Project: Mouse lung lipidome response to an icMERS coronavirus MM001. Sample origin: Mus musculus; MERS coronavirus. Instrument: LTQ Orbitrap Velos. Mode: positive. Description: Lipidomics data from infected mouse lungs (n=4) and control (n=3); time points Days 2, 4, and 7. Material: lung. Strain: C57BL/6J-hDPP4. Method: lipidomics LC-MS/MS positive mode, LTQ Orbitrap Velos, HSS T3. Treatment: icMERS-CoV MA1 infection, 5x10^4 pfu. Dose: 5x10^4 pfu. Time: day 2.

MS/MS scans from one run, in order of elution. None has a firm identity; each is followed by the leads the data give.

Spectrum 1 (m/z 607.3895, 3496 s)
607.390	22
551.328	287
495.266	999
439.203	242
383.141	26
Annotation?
Ion C38H56O4P+, likely [M+H]+ of C38H55O4P; structure open. Class: Organic phosphoric acids and derivatives.
Chance of each structure for C38H55O4P [M+H]+: CC(C)(C)c1ccc(OP(=O)(Oc2ccc(C(C)(C)C)cc2C(C)(C)C)Oc2ccc(C(C)(C)C)cc2C(C)(C)C)cc1 (in silico), p=0.16; (2-tert-butylphenyl) bis(2,4-ditert-butylphenyl) phosphate, CC(C)(C)c1ccc(OP(=O)(Oc2ccccc2C(C)(C)C)Oc2ccc(C(C)(C)C)cc2C(C)(C)C)c(C(C)(C)C)c1, p=0.04; none of these, p=0.80
Annotated peaks: 439.203 C26H32O4P+ (C12H24 lost); 495.266 C30H40O4P+ (C8H16 lost); 551.328 C34H48O4P+ (C4H8 lost); 607.390 C38H56O4P+ precursor

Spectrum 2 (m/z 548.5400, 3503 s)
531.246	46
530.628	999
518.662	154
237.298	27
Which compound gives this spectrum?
Ion formula C36H70NO2+; adduct and structure open. A better scan would help confirm this. Some main peaks are unassigned, so the spectrum may be mixed.

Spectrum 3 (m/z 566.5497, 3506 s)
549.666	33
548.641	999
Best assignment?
Tentative composition C36H72NO3+. Some main peaks are unassigned, so the spectrum may be mixed.

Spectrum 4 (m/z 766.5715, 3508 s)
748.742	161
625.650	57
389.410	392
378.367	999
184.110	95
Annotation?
Tentative composition C44H81NO7P+. A better scan would help confirm this. Some main peaks are unassigned, so the spectrum may be mixed.

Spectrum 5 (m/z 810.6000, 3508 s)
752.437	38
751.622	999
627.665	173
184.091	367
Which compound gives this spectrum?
Tentative composition C46H85NO8P+. Some main peaks are unassigned, so the spectrum may be mixed.

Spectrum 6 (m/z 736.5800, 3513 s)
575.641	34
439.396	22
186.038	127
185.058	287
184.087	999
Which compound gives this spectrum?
A weak lead: PC O-32:0;O, C40H82NO8P, [M+H]+. A better scan would help confirm this.
Annotated peaks: 185.058 C5H14O5P+; 186.038 C7H8NO5+

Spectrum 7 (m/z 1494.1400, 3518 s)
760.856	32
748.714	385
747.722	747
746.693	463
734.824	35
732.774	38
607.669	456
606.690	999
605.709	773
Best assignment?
Tentative composition C80H164N2NaO16P2+. This ion alone may not settle the call. Some main peaks are unassigned, so the spectrum may be mixed.

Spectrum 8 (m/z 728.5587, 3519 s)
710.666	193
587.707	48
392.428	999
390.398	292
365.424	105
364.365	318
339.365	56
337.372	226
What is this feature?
Ion C41H79NO7P+, likely [M+H]+ of C41H78NO7P; structure open. Class: Glycerophospholipids. A better scan would help confirm this.
Annotated peaks: 339.365 C23H47O+; 392.428 C27H54N+
